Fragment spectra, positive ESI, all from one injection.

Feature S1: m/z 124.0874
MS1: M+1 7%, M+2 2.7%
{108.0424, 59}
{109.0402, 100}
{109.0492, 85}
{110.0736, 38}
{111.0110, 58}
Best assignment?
Tentative composition C6H10N3+. May be an in-source fragment. Much of the strong signal is not assigned to this ion. Observed at 50 s. CE 15.

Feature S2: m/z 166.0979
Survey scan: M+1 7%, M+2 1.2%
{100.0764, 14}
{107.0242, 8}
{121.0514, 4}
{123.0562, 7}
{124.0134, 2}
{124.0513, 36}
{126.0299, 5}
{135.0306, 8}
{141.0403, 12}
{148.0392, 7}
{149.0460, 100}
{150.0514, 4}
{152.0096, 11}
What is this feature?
Reads as siloxane background ion. (p = 0.95). Observed at 51 s. CE 15.

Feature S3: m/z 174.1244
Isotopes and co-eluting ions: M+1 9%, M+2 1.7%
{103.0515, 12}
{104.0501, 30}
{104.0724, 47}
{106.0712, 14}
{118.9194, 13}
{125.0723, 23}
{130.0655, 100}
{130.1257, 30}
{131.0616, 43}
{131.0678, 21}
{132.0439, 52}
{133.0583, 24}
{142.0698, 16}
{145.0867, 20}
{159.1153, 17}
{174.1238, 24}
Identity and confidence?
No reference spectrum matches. Formula: undetermined. Observed at 92 s. CE 15.

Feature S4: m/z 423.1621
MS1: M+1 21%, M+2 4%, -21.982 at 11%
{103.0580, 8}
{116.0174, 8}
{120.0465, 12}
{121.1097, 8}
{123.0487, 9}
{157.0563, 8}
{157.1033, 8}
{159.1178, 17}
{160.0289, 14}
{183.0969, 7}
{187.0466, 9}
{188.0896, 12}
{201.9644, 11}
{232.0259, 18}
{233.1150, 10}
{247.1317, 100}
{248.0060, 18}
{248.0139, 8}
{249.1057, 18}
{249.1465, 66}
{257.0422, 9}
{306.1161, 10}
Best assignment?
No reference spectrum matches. Candidate ion formulas, none certain: C20H25F2N4O2S+, score 0.29. Mass differences fit C6H8O6 to 247.1317. Low-mass fragments fit 159.1178 C12H15+. Observed at 173 s. CE 15.

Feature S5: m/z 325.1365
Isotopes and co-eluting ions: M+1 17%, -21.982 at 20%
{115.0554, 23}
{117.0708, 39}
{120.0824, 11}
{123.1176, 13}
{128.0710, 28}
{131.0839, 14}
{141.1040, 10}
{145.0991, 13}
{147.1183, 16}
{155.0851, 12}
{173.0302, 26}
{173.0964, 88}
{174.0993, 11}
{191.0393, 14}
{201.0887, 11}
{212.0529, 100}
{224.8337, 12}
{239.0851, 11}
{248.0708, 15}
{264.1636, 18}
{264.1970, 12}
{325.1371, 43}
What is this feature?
Tentative composition C13H22N2NaO6+. This ion alone may not settle the call. (p = 0.77). Observed at 183 s. CE 15.
Peak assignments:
- 115.0554 C9H7+
- 117.0708 C9H9+
- 123.1176 C9H15+
- 128.0710 C6H10NO2+
- 147.1183 C11H15+
- 155.0851 C12H11+
- 173.0964 C12H13O+
- 212.0529 C7H11NNaO5+
- 325.1371 C13H22N2NaO6+ (precursor)

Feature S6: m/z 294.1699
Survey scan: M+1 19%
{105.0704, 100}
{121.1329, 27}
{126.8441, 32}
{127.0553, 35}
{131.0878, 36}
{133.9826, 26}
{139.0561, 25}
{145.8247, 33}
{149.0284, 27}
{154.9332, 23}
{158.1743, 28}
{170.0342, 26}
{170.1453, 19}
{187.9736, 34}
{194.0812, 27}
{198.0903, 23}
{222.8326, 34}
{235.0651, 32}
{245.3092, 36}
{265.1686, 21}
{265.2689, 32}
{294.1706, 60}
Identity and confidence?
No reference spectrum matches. Formula: undetermined. Low-mass fragments fit 105.0704 C8H9+. Observed at 190 s. CE 15.

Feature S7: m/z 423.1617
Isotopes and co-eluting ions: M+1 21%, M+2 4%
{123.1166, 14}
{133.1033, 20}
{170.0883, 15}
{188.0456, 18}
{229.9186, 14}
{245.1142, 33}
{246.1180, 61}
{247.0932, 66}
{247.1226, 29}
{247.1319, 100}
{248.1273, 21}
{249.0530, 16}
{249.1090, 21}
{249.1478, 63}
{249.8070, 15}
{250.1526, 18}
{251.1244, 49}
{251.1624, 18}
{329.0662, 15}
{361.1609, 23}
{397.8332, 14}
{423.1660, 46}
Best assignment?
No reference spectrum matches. Formula: undetermined. Mass differences fit C6H8O6 to 247.1319. Observed at 213 s. CE 15.

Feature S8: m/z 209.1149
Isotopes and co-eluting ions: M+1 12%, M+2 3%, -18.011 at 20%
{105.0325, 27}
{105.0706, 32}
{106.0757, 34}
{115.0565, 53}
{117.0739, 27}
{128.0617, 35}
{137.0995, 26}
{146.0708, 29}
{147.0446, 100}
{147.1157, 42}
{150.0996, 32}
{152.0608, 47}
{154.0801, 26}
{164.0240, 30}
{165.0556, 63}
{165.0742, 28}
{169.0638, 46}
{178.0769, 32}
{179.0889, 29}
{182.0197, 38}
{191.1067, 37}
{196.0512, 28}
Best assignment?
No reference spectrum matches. Formula: undetermined. Observed at 230 s. CE 15.

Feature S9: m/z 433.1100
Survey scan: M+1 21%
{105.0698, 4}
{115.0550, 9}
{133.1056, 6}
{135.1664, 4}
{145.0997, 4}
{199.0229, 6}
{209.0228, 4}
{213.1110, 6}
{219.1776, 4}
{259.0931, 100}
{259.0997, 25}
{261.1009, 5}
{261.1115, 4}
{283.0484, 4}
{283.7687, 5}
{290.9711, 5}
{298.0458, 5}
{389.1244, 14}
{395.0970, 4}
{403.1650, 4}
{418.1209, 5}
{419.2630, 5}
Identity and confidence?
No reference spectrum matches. Candidate ion formulas, none certain: C15H22N4O9P+, score 0.19. Low-mass fragments fit 115.0550 C9H7+. Observed at 243 s. CE 15.

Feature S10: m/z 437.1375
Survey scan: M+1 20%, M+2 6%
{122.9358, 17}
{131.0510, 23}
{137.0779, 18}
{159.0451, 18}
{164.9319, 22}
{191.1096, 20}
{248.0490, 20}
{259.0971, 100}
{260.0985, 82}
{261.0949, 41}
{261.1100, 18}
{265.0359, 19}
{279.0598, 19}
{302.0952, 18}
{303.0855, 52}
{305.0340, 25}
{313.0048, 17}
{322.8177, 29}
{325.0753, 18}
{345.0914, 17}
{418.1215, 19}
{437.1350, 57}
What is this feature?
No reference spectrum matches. Formula: undetermined. Observed at 270 s. CE 15.

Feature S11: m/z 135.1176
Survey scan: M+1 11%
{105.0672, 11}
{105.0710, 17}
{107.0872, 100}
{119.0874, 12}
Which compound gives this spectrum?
Tentative composition C10H15+. May be an in-source fragment. Much of the strong signal is not assigned to this ion. Observed at 294 s. CE 15.

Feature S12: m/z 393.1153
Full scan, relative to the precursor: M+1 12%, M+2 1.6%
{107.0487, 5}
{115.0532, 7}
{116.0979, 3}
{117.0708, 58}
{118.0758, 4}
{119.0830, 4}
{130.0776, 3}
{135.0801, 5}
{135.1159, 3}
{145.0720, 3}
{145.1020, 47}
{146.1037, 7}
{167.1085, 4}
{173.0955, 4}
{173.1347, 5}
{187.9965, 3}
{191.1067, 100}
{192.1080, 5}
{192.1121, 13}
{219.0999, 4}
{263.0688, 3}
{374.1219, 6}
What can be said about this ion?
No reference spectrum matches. Formula: undetermined. Low-mass fragments fit 145.1020 C11H13+, 117.0708 C9H9+. Observed at 306 s. CE 15.

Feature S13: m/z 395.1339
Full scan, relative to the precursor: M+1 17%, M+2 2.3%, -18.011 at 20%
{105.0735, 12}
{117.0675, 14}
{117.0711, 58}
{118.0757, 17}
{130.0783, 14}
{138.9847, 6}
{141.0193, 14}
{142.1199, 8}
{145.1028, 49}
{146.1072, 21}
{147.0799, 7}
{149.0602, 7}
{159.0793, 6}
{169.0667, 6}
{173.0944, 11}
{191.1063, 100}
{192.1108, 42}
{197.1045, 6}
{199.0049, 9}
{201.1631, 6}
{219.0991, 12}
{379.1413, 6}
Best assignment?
Tentative composition C19H23O9+. A better scan would help confirm this. (p = 0.74). Observed at 318 s. CE 15.
Peak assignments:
- 117.0711 C9H9+
- 141.0193 C6H5O4+
- 147.0799 C10H11O+
- 149.0602 C9H9O2+
- 159.0793 C11H11O+
- 191.1063 C12H15O2+
- 201.1631 C15H21+

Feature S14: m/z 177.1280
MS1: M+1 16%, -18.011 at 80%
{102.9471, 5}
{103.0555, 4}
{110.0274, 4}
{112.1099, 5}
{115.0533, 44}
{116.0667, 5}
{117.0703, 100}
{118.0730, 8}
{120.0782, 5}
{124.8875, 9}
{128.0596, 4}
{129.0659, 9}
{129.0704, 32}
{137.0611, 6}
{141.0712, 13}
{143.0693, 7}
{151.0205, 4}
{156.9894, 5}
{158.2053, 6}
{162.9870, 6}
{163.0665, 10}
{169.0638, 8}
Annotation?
Tentative composition C12H17O+. (p = 0.77). Observed at 320 s. CE 15.
Peak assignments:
- 103.0555 C8H7+
- 115.0533 C9H7+
- 117.0703 C9H9+
- 129.0704 C10H9+

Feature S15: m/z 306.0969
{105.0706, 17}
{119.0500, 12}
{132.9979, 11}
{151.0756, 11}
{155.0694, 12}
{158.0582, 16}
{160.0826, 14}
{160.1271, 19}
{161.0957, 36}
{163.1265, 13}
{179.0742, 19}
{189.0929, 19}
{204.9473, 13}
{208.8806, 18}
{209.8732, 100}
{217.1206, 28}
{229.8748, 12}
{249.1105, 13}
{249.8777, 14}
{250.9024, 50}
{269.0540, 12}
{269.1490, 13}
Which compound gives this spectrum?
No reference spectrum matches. Formula: undetermined. Low-mass fragments fit 105.0706 C8H9+. Observed at 330 s. CE 15.

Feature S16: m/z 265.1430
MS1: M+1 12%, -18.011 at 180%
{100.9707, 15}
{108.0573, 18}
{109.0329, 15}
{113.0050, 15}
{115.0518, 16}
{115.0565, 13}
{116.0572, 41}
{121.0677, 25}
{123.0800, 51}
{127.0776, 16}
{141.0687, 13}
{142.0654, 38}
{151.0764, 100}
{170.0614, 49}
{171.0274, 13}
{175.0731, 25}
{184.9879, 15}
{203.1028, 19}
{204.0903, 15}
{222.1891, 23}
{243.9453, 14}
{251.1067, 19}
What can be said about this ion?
Tentative composition C15H21O4+. Much of the strong signal is not assigned to this ion. Observed at 341 s. CE 15.

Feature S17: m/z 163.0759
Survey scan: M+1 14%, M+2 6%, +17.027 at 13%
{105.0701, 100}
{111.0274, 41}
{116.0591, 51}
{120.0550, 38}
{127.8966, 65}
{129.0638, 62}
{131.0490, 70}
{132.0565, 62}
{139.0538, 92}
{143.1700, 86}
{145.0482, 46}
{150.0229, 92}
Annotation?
Tentative composition C10H11O2+. A better scan would help confirm this. Much of the strong signal is not assigned to this ion. Observed at 346 s. CE 15.

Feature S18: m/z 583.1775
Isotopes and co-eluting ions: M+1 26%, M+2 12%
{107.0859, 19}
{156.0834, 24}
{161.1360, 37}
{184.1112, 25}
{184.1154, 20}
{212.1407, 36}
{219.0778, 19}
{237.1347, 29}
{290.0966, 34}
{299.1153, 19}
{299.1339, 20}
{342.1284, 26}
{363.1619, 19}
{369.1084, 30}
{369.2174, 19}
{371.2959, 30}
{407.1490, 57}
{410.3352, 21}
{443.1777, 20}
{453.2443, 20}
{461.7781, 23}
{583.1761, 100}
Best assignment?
C25H36KO13+; most likely C25H36O13 as [M+K]+. No structure assigned. This ion alone may not settle the call. (p = 0.78). Observed at 404 s. CE 15.
Peak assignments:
- 107.0859 C8H11+
- 219.0778 C11H16KO2+
- 237.1347 C10H21O6+
- 299.1153 C14H19O7+
- 299.1339 C11H23O9+
- 363.1619 C23H23O4+
- 369.1084 C19H22KO5+
- 443.1777 C17H31O13+
- 583.1761 C25H36KO13+ (precursor)

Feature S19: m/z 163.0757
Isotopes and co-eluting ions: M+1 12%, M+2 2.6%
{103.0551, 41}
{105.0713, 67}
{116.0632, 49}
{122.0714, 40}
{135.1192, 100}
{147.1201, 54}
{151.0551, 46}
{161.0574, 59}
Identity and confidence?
Tentative composition C10H11O2+. Observed at 408 s. CE 15.

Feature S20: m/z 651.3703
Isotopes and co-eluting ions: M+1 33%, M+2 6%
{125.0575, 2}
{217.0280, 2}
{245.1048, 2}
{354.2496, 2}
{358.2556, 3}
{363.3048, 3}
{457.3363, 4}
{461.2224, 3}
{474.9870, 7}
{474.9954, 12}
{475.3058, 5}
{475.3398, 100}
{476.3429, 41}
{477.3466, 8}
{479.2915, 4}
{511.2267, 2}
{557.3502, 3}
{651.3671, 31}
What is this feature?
Tentative composition C33H56NaO11+. Likely class: Steroids and steroid derivatives. (p = 0.57). Observed at 430 s. CE 15.
Peak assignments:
- 475.3398 C27H48NaO5+
- 651.3671 C33H56NaO11+ (precursor)

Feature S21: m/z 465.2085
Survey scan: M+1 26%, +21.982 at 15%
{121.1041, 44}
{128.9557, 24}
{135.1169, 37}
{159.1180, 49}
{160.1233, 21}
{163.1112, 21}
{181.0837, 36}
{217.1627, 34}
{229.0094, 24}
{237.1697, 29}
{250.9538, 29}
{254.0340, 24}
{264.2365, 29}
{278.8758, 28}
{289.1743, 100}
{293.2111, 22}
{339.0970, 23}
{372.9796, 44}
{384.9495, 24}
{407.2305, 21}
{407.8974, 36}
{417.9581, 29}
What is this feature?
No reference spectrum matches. Formula: undetermined. Mass differences fit C6H8O6 to 289.1743. Low-mass fragments fit 159.1180 C12H15+, 135.1169 C10H15+. Observed at 452 s. CE 15.

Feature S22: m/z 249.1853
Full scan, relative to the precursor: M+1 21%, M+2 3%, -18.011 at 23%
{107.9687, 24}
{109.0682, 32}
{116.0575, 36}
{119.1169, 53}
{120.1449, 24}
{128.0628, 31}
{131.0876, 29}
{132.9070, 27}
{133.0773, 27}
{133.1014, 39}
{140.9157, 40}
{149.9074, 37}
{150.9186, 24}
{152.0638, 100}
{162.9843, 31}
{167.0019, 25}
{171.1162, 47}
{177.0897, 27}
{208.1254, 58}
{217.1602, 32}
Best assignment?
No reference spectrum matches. Formula: undetermined. Mass differences fit CH4O to 217.1602. Low-mass fragments fit 133.1014 C10H13+. Observed at 454 s. CE 15.

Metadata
Acquired on: Waters SYNAPT G2-S
